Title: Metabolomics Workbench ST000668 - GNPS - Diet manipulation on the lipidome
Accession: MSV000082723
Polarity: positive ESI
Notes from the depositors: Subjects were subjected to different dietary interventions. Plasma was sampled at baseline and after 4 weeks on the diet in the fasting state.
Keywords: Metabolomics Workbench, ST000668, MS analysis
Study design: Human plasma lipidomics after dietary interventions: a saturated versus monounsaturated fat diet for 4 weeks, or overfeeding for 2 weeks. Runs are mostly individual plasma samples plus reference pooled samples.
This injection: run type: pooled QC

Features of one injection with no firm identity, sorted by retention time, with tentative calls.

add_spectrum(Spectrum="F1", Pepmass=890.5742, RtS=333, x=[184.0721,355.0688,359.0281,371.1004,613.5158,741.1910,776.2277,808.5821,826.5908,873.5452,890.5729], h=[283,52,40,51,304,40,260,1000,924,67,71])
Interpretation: Ion formula probably C46H85NO13P+. A better scan would help confirm this.

add_spectrum(Spectrum="F2", Pepmass=801.5538, RtS=338, x=[219.1735,220.1416,728.4601,778.5337,784.5222,801.5470], h=[718,37,53,33,340,1000], ion=["C15H23O+","","C44H62N3O6+","","C48H70N3O6+","precursor"])
Interpretation: Tentatively Irganox 3114, CC(C)(C)c1cc(Cn2c(=O)n(Cc3cc(C(C)(C)C)c(O)c(C(C)(C)C)c3)c(=O)n(Cc3cc(C(C)(C)C)c(O)c(C(C)(C)C)c3)c2=O)cc(C(C)(C)C)c1O (C48H69N3O6, [M+NH4]+). Class: Benzene and substituted derivatives. Estimated probability 0.66.
Possible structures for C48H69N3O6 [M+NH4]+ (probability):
Irganox 3114, CC(C)(C)c1cc(Cn2c(=O)n(Cc3cc(C(C)(C)C)c(O)c(C(C)(C)C)c3)c(=O)n(Cc3cc(C(C)(C)C)c(O)c(C(C)(C)C)c3)c2=O)cc(C(C)(C)C)c1O, p=0.66
something else, p=0.34

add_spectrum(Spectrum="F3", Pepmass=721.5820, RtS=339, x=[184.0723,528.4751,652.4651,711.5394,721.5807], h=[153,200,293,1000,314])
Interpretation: Ion formula probably C39H82N2O7P+. A better scan would help confirm this. Some main peaks are unassigned, so the spectrum may be mixed.

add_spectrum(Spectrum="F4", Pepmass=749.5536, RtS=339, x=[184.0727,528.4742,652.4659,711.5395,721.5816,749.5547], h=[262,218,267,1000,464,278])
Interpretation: Likely formula C41H79N2O6P ([M+Na]+, ion C41H79N2NaO6P+). Class: Sphingolipids. A better scan would help confirm this. Estimated probability 0.83.

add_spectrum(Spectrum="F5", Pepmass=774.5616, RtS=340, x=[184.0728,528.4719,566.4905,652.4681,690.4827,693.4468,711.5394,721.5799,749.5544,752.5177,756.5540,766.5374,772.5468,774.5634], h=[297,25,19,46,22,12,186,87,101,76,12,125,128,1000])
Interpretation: Ion formula probably C42H81NO9P+. A better scan would help confirm this.

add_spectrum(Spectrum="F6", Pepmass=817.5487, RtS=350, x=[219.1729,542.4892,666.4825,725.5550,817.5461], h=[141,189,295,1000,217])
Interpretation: Ion formula probably C48H73N4O7+. A better scan would help confirm this.

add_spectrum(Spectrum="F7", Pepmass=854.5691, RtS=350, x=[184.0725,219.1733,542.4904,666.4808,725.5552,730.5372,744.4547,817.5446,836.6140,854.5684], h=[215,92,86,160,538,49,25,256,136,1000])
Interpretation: Ion formula probably C50H81NO8P+.

add_spectrum(Spectrum="F8", Pepmass=884.6106, RtS=351, x=[264.2679,502.4955,520.5076,538.5165,682.5580,844.6110,862.6222,884.6063], h=[29,19,137,19,8,190,172,1000], ion=["C18H34N+","","","C34H68NO3+","","","","precursor"])
Interpretation: Ion formula probably C46H87NNaO13+. Estimated probability 0.61.

add_spectrum(Spectrum="F9", Pepmass=436.3419, RtS=352, x=[149.0228,167.0336,191.0669,209.0794,279.1597,391.2818,413.2612,436.3395], h=[1000,164,47,75,88,246,247,72], ion=["C8H5O3+","C8H7O4+","","C11H13O4+","C16H23O4+","C24H39O4+","","precursor"])
Interpretation: Ion formula probably C26H46NO4+. This spectrum alone may not be enough to confirm it. Estimated probability 0.65.

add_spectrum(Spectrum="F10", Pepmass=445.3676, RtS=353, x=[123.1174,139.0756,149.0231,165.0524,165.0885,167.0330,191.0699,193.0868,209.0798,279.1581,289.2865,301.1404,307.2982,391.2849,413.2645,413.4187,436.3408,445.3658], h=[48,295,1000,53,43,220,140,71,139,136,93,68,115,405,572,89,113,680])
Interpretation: Composition C29H49O3+; not identified further. A better scan would help confirm this.

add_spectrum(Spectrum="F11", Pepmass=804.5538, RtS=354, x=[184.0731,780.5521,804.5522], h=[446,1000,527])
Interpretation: Ion formula probably C46H79NO8P+. A better scan would help confirm this.

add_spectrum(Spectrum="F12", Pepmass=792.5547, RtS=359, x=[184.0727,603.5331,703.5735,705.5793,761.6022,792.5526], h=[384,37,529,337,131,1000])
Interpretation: Ion formula probably C45H79NO8P+.

add_spectrum(Spectrum="F13", Pepmass=828.5486, RtS=364, x=[184.0727,645.4816,769.4764,780.5518,810.5966,828.5503], h=[273,118,121,808,44,1000], ion=["","","C43H71NaO8P+","","","precursor"])
Interpretation: Probably PC 38:6, C46H80NO8P, as [M+Na]+. Estimated probability 0.85.

add_spectrum(Spectrum="F14", Pepmass=369.3513, RtS=366, x=[119.0849,123.1163,133.1001,135.1157,147.1161,149.1321,159.1155,161.1307,175.1469,189.1626,201.1619,203.1781,215.1779,217.1937,219.2114,229.1957,233.2246,243.2081,257.2262,259.2428,287.2716,369.3504], h=[23,26,51,86,141,46,24,120,51,22,29,25,37,25,22,19,19,29,33,22,29,1000], ion=["C9H11+","C9H15+","C10H13+","C10H15+","C11H15+","C11H17+","C12H15+","","C13H19+","C14H21+","C15H21+","C15H23+","C16H23+","C16H25+","C16H27+","C17H25+","C17H29+","","C19H29+","C19H31+","C21H35+","precursor"])
Interpretation: Tentatively 5beta-cholestane-3alpha,7alpha-diol, CC(C)CCCC(C)C1CCC2C3C(O)CC4CC(O)CCC4(C)C3CCC12C or a related isomer (C27H48O2, [M+H-2H2O]+). Class: Steroids and steroid derivatives. Estimated probability 0.51.
Possible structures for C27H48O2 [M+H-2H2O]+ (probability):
5-beta-cholestan-3-beta,6-beta-diol, CC(C)CCCC(C)C1CCC2C3CC(O)C4CC(O)CCC4(C)C3CCC12C, p=0.13
CC(C)CCCC(C)C1CCC2C3CCC4CC(O)CC(O)C4(C)C3CCC12C, p=0.06
5beta-cholestane-3alpha,7alpha-diol, CC(C)CCCC(C)C1CCC2C3C(O)CC4CC(O)CCC4(C)C3CCC12C, p=0.05
5alpha-Hydroxycholesterol, CC(C)CCCC(C)C1CCC2C3CCC4(O)CC(O)CCC4(C)C3CCC12C, p=0.05
something else, p=0.71

add_spectrum(Spectrum="F15", Pepmass=794.5674, RtS=374, x=[184.0725,556.5065,680.4969,739.5672,794.5688], h=[200,10,18,102,1000], ion=["C5H15NO4P+","C37H66NO2+","C39H71NO6P+","","precursor"])
Interpretation: Ion formula probably C45H81NO8P+. Class: Glycerophospholipids. Estimated probability 0.81.

add_spectrum(Spectrum="F16", Pepmass=770.5720, RtS=376, x=[184.0729,579.5319,580.5356,581.5402,705.5875,753.5511,755.6009,770.5677], h=[201,60,83,459,65,41,91,1000], ion=["C5H15NO4P+","C37H71O4+","","","","","","precursor"])
Interpretation: Ion formula probably C43H81NO8P+. A better scan would help confirm this. Estimated probability 0.74.

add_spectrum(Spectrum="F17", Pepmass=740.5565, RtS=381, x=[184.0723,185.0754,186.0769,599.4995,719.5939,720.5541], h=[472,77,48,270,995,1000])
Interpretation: Ion formula probably C42H79NO7P+. Some main peaks are unassigned, so the spectrum may be mixed.

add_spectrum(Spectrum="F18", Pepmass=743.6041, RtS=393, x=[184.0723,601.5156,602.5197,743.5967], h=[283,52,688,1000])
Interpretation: Candidate ion formulas, none certain: C42H84N2O6P+ 0.55. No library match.

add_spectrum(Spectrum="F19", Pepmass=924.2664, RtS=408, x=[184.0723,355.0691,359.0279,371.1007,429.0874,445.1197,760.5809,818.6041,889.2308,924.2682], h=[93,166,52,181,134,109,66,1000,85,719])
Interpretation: Reads as siloxane background ion. A better scan would help confirm this. Estimated probability 0.93.

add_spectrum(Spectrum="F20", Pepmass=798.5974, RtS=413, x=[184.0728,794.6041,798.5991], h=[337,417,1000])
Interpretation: Ion formula probably C45H85NO8P+.

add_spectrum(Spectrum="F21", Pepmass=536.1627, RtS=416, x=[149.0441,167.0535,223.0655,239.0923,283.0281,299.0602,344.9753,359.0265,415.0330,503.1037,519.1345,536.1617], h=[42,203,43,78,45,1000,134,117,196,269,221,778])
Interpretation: Reads as siloxane background ion. Estimated probability 0.95.

add_spectrum(Spectrum="F22", Pepmass=828.6150, RtS=417, x=[184.0722,770.6004,780.5854,828.6085], h=[258,33,737,1000], ion=["C5H15NO4P+","C44H85NO7P+","C45H83NO7P+","precursor"])
Interpretation: A weak lead: PC 38:3;O, C46H86NO9P, [M+H]+. A better scan would help confirm this. Estimated probability 0.63.
